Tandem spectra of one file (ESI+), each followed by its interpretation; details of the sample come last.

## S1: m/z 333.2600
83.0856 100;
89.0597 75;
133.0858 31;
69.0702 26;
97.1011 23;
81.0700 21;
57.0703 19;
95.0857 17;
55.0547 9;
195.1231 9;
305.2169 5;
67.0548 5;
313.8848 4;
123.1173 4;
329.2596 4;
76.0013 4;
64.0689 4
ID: Tentative composition C18H37O5+. Elutes at 4.2 min.
Peak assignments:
- 55.0547: C4H7+
- 57.0703: C4H9+
- 67.0548: C5H7+
- 69.0702: C5H9+
- 81.0700: C6H9+
- 83.0856: C6H11+
- 95.0857: C7H11+
- 97.1011: C7H13+
- 123.1173: C9H15+
- 195.1231: C8H19O5+

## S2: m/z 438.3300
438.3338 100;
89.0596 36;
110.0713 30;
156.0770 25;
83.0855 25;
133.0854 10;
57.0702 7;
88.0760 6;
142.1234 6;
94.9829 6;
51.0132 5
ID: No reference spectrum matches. Formula: undetermined. Fragments with one fitting formula: 110.0713 C5H8N3+, 89.0596 C4H9O2+, 88.0760 C4H10NO+, 83.0855 C6H11+, 57.0702 C4H9+. Often a marker: 110.0713 (histidine immonium), 89.0596 (polyethylene glycol unit); isomers are possible. Elutes at 4.2 min.

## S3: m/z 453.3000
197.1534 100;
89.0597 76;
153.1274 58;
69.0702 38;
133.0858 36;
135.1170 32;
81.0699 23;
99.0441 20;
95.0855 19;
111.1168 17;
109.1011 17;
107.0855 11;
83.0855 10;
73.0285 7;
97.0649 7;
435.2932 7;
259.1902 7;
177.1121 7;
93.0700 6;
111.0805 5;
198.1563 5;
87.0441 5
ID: Tentative composition C29H41O4+. Elutes at 4.3 min.
Peak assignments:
- 69.0702: C5H9+
- 73.0285: C3H5O2+
- 81.0699: C6H9+
- 83.0855: C6H11+
- 87.0441: C4H7O2+
- 93.0700: C7H9+
- 95.0855: C7H11+
- 97.0649: C6H9O+
- 99.0441: C5H7O2+
- 107.0855: C8H11+
- 109.1011: C8H13+
- 111.0805: C7H11O+
- 111.1168: C8H15+
- 135.1170: C10H15+
- 153.1274: C10H17O+
- 197.1534: C12H21O2+
- 259.1902: C14H27O4+

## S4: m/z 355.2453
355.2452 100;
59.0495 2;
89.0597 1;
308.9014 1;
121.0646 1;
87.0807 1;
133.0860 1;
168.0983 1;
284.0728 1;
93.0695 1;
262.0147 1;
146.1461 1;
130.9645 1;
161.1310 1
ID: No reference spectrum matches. Formula: undetermined. Fragments with one fitting formula: 133.0860 C6H13O3+, 121.0646 C8H9O+, 93.0695 C7H9+, 89.0597 C4H9O2+, 87.0807 C5H11O+, 59.0495 C3H7O+. Often a marker: 133.0860 (polyethylene glycol unit), 89.0597 (polyethylene glycol unit); isomers are possible. Elutes at 4.4 min.

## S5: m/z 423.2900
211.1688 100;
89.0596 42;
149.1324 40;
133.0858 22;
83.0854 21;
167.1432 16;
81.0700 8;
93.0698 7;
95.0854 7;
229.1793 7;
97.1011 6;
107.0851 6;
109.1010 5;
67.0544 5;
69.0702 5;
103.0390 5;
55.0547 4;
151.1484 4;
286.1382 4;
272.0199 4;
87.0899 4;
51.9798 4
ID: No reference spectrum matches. Formula: undetermined. Fragments with one fitting formula: 167.1432 C11H19O+, 149.1324 C11H17+, 133.0858 C6H13O3+, 109.1010 C8H13+, 107.0851 C8H11+, 97.1011 C7H13+, 95.0854 C7H11+, 93.0698 C7H9+, 89.0596 C4H9O2+, 83.0854 C6H11+, 81.0700 C6H9+, 67.0544 C5H7+. Often a marker: 133.0858 (polyethylene glycol unit), 89.0596 (polyethylene glycol unit); isomers are possible. Elutes at 4.7 min.

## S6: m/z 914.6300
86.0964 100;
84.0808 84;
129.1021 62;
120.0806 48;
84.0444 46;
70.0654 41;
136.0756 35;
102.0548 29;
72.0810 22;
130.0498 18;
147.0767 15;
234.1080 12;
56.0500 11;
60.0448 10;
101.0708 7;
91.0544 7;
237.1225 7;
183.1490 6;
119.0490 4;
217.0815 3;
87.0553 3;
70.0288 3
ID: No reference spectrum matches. Formula: undetermined. Fragments with one fitting formula: 147.0767 C5H11N2O3+, 136.0756 C8H10NO+, 130.0498 C5H8NO3+, 129.1021 C6H13N2O+, 120.0806 C8H10N+, 102.0548 C4H8NO2+, 101.0708 C4H9N2O+, 91.0544 C7H7+, 86.0964 C5H12N+, 84.0808 C5H10N+, 84.0444 C4H6NO+, 72.0810 C4H10N+, 70.0654 C4H8N+, 60.0448 C2H6NO+, 56.0500 C3H6N+. Often a marker: 136.0756 (tyrosine immonium), 120.0806 (phenylalanine immonium), 86.0964 (leucine or isoleucine immonium); isomers are possible. Elutes at 4.7 min.

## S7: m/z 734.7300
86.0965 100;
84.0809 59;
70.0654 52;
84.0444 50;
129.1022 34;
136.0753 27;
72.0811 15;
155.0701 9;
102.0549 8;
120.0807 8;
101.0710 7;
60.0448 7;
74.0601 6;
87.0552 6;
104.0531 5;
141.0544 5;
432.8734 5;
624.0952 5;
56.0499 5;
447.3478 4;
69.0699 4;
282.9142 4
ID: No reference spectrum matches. Formula: undetermined. Fragments with one fitting formula: 155.0701 C8H11O3+, 141.0544 C7H9O3+, 129.1022 C6H13N2O+, 120.0807 C8H10N+, 102.0549 C4H8NO2+, 101.0710 C4H9N2O+, 87.0552 C3H7N2O+, 86.0965 C5H12N+, 84.0809 C5H10N+, 84.0444 C4H6NO+, 74.0601 C3H8NO+, 72.0811 C4H10N+, 70.0654 C4H8N+, 60.0448 C2H6NO+. Often a marker: 86.0965 (leucine or isoleucine immonium), 84.0809 (lysine or pipecolate immonium), 84.0444 (glutamate or glutamine fragment); isomers are possible. Elutes at 4.7 min.

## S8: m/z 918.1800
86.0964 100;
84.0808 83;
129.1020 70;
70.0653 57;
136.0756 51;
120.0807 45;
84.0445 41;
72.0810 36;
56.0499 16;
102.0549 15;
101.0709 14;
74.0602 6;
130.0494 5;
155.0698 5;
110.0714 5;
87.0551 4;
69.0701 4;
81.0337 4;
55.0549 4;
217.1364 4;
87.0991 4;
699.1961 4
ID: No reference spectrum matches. Formula: undetermined. Fragments with one fitting formula: 136.0756 C8H10NO+, 130.0494 C5H8NO3+, 129.1020 C6H13N2O+, 120.0807 C8H10N+, 102.0549 C4H8NO2+, 101.0709 C4H9N2O+, 86.0964 C5H12N+, 84.0808 C5H10N+, 84.0445 C4H6NO+, 74.0602 C3H8NO+, 72.0810 C4H10N+, 70.0653 C4H8N+, 56.0499 C3H6N+. Often a marker: 136.0756 (tyrosine immonium), 120.0807 (phenylalanine immonium), 86.0964 (leucine or isoleucine immonium); isomers are possible. Elutes at 4.7 min.

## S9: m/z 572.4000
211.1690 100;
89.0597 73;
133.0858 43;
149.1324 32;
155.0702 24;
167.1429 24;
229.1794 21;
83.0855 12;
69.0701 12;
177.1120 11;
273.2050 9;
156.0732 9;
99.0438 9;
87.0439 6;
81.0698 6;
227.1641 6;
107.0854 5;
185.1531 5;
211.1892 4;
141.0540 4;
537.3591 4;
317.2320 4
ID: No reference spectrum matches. Candidate ion formulas, none certain: C27H58NO11+ (score 0.42, explains 94%). Fragments with one fitting formula: 167.1429 C11H19O+, 155.0702 C8H11O3+, 149.1324 C11H17+, 133.0858 C6H13O3+, 107.0854 C8H11+, 89.0597 C4H9O2+, 87.0439 C4H7O2+, 83.0855 C6H11+, 81.0698 C6H9+, 69.0701 C5H9+. Often a marker: 133.0858 (polyethylene glycol unit), 89.0597 (polyethylene glycol unit); isomers are possible. Elutes at 4.8 min.

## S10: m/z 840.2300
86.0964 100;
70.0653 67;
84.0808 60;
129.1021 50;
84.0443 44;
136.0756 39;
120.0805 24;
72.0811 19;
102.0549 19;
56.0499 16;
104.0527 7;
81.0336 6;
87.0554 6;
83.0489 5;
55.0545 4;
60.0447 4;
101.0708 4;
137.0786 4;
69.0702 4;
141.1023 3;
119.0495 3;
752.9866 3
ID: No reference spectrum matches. Formula: undetermined. Fragments with one fitting formula: 136.0756 C8H10NO+, 129.1021 C6H13N2O+, 120.0805 C8H10N+, 102.0549 C4H8NO2+, 87.0554 C3H7N2O+, 86.0964 C5H12N+, 84.0808 C5H10N+, 84.0443 C4H6NO+, 81.0336 C5H5O+, 72.0811 C4H10N+, 70.0653 C4H8N+, 56.0499 C3H6N+. Often a marker: 136.0756 (tyrosine immonium), 120.0805 (phenylalanine immonium), 86.0964 (leucine or isoleucine immonium); isomers are possible. Elutes at 4.8 min.

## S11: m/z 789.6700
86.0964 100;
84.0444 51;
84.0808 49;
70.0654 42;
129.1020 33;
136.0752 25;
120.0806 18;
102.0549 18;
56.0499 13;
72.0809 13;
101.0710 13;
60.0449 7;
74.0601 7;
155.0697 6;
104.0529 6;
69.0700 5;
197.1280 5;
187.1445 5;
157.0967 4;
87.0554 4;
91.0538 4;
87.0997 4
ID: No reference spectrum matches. Formula: undetermined. Fragments with one fitting formula: 129.1020 C6H13N2O+, 120.0806 C8H10N+, 102.0549 C4H8NO2+, 101.0710 C4H9N2O+, 86.0964 C5H12N+, 84.0808 C5H10N+, 84.0444 C4H6NO+, 74.0601 C3H8NO+, 72.0809 C4H10N+, 70.0654 C4H8N+, 69.0700 C5H9+, 60.0449 C2H6NO+, 56.0499 C3H6N+. Often a marker: 120.0806 (phenylalanine immonium), 86.0964 (leucine or isoleucine immonium), 84.0808 (lysine or pipecolate immonium); isomers are possible. Elutes at 4.8 min.

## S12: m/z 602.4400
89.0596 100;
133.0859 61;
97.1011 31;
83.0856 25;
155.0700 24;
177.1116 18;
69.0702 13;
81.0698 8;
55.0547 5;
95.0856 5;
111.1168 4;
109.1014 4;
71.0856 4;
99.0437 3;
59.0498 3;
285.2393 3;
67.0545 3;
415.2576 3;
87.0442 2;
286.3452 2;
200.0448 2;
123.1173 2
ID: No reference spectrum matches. Formula: undetermined. Fragments with one fitting formula: 133.0859 C6H13O3+, 97.1011 C7H13+, 89.0596 C4H9O2+, 83.0856 C6H11+, 81.0698 C6H9+, 69.0702 C5H9+, 55.0547 C4H7+. Often a marker: 133.0859 (polyethylene glycol unit), 89.0596 (polyethylene glycol unit); isomers are possible. Elutes at 4.8 min.

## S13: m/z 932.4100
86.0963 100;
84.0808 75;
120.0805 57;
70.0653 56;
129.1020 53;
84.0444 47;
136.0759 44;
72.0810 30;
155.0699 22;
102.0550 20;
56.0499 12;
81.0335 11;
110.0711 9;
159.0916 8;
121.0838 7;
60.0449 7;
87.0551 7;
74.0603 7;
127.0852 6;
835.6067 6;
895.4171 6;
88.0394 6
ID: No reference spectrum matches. Formula: undetermined. Fragments with one fitting formula: 159.0916 C10H11N2+, 136.0759 C8H10NO+, 120.0805 C8H10N+, 110.0711 C5H8N3+, 102.0550 C4H8NO2+, 88.0394 C3H6NO2+, 87.0551 C3H7N2O+, 86.0963 C5H12N+, 84.0808 C5H10N+, 84.0444 C4H6NO+, 81.0335 C5H5O+, 74.0603 C3H8NO+, 72.0810 C4H10N+, 70.0653 C4H8N+, 60.0449 C2H6NO+, 56.0499 C3H6N+. Often a marker: 136.0759 (tyrosine immonium), 120.0805 (phenylalanine immonium), 86.0963 (leucine or isoleucine immonium); isomers are possible. Elutes at 4.9 min.

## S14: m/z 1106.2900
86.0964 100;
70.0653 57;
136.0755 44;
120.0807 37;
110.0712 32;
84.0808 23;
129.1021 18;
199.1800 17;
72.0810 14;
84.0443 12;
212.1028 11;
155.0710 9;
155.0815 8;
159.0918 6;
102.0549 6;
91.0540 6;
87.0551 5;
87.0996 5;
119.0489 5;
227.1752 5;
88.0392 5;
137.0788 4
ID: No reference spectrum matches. Formula: undetermined. Fragments with one fitting formula: 159.0918 C10H11N2+, 155.0815 C7H11N2O2+, 155.0710 C8H11O3+, 136.0755 C8H10NO+, 129.1021 C6H13N2O+, 120.0807 C8H10N+, 110.0712 C5H8N3+, 102.0549 C4H8NO2+, 91.0540 C7H7+, 87.0551 C3H7N2O+, 86.0964 C5H12N+, 84.0808 C5H10N+, 84.0443 C4H6NO+, 72.0810 C4H10N+, 70.0653 C4H8N+. Often a marker: 136.0755 (tyrosine immonium), 120.0807 (phenylalanine immonium), 110.0712 (histidine immonium); isomers are possible. Elutes at 4.9 min.

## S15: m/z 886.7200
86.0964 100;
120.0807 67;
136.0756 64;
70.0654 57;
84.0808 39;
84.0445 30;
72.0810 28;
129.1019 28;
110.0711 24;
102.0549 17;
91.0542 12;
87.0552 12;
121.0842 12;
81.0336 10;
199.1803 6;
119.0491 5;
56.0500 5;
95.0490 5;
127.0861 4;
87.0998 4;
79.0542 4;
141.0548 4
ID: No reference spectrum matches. Formula: undetermined. Fragments with one fitting formula: 136.0756 C8H10NO+, 120.0807 C8H10N+, 110.0711 C5H8N3+, 102.0549 C4H8NO2+, 91.0542 C7H7+, 87.0552 C3H7N2O+, 86.0964 C5H12N+, 84.0808 C5H10N+, 84.0445 C4H6NO+, 81.0336 C5H5O+, 72.0810 C4H10N+, 70.0654 C4H8N+, 56.0500 C3H6N+. Often a marker: 136.0756 (tyrosine immonium), 120.0807 (phenylalanine immonium), 110.0711 (histidine immonium); isomers are possible. Elutes at 4.9 min.

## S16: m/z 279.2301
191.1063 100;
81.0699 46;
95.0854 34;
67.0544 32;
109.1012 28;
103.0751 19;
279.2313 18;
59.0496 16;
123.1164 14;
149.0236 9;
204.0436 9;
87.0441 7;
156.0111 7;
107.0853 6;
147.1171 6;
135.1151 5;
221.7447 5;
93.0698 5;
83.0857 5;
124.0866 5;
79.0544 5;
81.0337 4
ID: Tentative composition C18H31O2+. This scan alone may not settle the call. Elutes at 4.9 min.
Peak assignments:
- 59.0496: C3H7O+
- 67.0544: C5H7+
- 79.0544: C6H7+
- 81.0337: C5H5O+
- 81.0699: C6H9+
- 83.0857: C6H11+
- 87.0441: C4H7O2+
- 93.0698: C7H9+
- 95.0854: C7H11+
- 103.0751: C5H11O2+
- 107.0853: C8H11+
- 109.1012: C8H13+
- 123.1164: C9H15+
- 147.1171: C11H15+
- 279.2313: precursor

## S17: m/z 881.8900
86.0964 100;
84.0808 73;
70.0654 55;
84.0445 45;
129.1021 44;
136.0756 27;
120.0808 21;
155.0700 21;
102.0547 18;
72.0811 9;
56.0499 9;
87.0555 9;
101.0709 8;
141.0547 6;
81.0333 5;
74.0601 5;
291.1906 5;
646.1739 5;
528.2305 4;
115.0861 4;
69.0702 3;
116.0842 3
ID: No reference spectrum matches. Formula: undetermined. Fragments with one fitting formula: 141.0547 C7H9O3+, 136.0756 C8H10NO+, 129.1021 C6H13N2O+, 120.0808 C8H10N+, 102.0547 C4H8NO2+, 101.0709 C4H9N2O+, 87.0555 C3H7N2O+, 86.0964 C5H12N+, 84.0808 C5H10N+, 84.0445 C4H6NO+, 74.0601 C3H8NO+, 72.0811 C4H10N+, 70.0654 C4H8N+, 56.0499 C3H6N+. Often a marker: 136.0756 (tyrosine immonium), 120.0808 (phenylalanine immonium), 86.0964 (leucine or isoleucine immonium); isomers are possible. Elutes at 5.0 min.

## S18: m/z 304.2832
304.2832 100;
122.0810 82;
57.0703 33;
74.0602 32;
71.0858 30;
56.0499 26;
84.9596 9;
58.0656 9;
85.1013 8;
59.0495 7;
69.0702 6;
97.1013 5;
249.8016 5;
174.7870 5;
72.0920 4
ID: Ion C17H38NO3+, likely [M+H]+ of C17H37NO3; structure open. Elutes at 5.1 min.
Peak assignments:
- 56.0499: C3H6N+
- 57.0703: C4H9+
- 58.0656: C3H8N+
- 59.0495: C3H7O+
- 69.0702: C5H9+
- 71.0858: C5H11+
- 74.0602: C3H8NO+
- 85.1013: C6H13+
- 97.1013: C7H13+
- 122.0810: C4H12NO3+
- 304.2832: precursor
Candidates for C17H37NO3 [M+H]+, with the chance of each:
- N,N-bis(2-hydroxyethyl)tridecan-1-amine oxide, CCCCCCCCCCCCC[N+]([O-])(CCO)CCO: 0.51
- CCCCCCCCCCCC(C)[N+]([O-])(CCO)CCO (in silico): 0.03
- not listed: 0.46

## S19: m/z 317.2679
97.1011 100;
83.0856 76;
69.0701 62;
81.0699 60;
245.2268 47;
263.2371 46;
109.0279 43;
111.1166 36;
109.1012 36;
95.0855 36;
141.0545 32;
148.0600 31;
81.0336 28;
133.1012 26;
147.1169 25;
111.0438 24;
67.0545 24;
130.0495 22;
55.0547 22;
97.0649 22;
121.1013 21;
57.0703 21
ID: Likely 9,10-Dihydroxystearic acid, CCCCCCCCC(O)C(O)CCCCCCCC(=O)O or a close isomer (C18H36O4, [M+H]+). Elutes at 5.2 min.
Peak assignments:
- 55.0547: C4H7+
- 57.0703: C4H9+
- 67.0545: C5H7+
- 69.0701: C5H9+
- 81.0336: C5H5O+
- 81.0699: C6H9+
- 83.0856: C6H11+
- 95.0855: C7H11+
- 97.0649: C6H9O+
- 97.1011: C7H13+
- 109.1012: C8H13+
- 111.0438: C6H7O2+
- 111.1166: C8H15+
- 121.1013: C9H13+
- 133.1012: C10H13+
- 147.1169: C11H15+
- 245.2268: C18H29+
- 263.2371: C18H31O+

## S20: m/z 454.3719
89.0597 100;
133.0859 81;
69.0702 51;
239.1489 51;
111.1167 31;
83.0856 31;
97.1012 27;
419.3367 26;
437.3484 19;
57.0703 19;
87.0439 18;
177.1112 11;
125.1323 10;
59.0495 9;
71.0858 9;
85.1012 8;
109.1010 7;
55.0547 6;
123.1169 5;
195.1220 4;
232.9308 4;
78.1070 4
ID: Ion C23H52NO7+, likely [M+NH4]+ of C23H48O7; structure open. Elutes at 5.2 min.
Peak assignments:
- 55.0547: C4H7+
- 57.0703: C4H9+
- 59.0495: C3H7O+
- 69.0702: C5H9+
- 71.0858: C5H11+
- 83.0856: C6H11+
- 85.1012: C6H13+
- 87.0439: C4H7O2+
- 89.0597: C4H9O2+
- 97.1012: C7H13+
- 109.1010: C8H13+
- 111.1167: C8H15+
- 123.1169: C9H15+
- 125.1323: C9H17+
- 133.0859: C6H13O3+
- 177.1112: C8H17O4+
- 195.1220: C8H19O5+
- 239.1489: C10H23O6+
- 419.3367: C23H47O6+
- 437.3484: C23H49O7+

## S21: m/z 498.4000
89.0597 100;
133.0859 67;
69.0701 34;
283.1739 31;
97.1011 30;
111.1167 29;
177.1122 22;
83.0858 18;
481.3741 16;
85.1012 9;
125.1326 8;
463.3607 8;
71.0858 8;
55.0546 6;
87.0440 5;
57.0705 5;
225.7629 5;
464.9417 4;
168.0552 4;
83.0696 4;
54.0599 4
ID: [M+NH4]+ of C25H52O8; a weak lead is CCCCCCCCCCCOCCOCCOCCOCCOCCOCCOCCO or something close to it. Elutes at 5.2 min.
Peak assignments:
- 55.0546: C4H7+
- 57.0705: C4H9+
- 69.0701: C5H9+
- 71.0858: C5H11+
- 83.0858: C6H11+
- 85.1012: C6H13+
- 87.0440: C4H7O2+
- 89.0597: C4H9O2+
- 97.1011: C7H13+
- 111.1167: C8H15+
- 125.1326: C9H17+
- 133.0859: C6H13O3+
- 177.1122: C8H17O4+
- 283.1739: C12H27O7+
- 463.3607: C25H51O7+
- 481.3741: C25H53O8+
Candidates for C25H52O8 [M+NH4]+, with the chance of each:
- CCCCCCCCCCCC(O)COCCOCCOCCOCCOCCOCCO (in silico): 0.10
- CCCCCCCCCCCOCCOCCOCCOCCOCCOCCOCCO: 0.04
- not listed: 0.86

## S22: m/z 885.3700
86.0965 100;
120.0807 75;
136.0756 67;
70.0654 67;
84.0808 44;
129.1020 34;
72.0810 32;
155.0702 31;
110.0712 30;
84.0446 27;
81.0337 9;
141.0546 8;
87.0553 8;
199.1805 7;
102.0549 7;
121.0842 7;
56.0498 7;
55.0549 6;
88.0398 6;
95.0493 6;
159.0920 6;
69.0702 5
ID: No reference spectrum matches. Formula: undetermined. Fragments with one fitting formula: 159.0920 C10H11N2+, 155.0702 C8H11O3+, 141.0546 C7H9O3+, 136.0756 C8H10NO+, 120.0807 C8H10N+, 110.0712 C5H8N3+, 102.0549 C4H8NO2+, 95.0493 C6H7O+, 88.0398 C3H6NO2+, 87.0553 C3H7N2O+, 86.0965 C5H12N+, 84.0808 C5H10N+, 84.0446 C4H6NO+, 81.0337 C5H5O+, 72.0810 C4H10N+, 70.0654 C4H8N+, 69.0702 C5H9+, 56.0498 C3H6N+, 55.0549 C4H7+. Often a marker: 136.0756 (tyrosine immonium), 120.0807 (phenylalanine immonium), 110.0712 (histidine immonium); isomers are possible. Elutes at 5.3 min.

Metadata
Organism: Homo sapiens
Instrument: Q Exactive
Preparation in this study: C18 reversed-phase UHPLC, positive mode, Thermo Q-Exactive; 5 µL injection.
Time: 19:00
Method: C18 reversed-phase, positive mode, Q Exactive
Title: SEED - - part 1 Jan 2018
Accession: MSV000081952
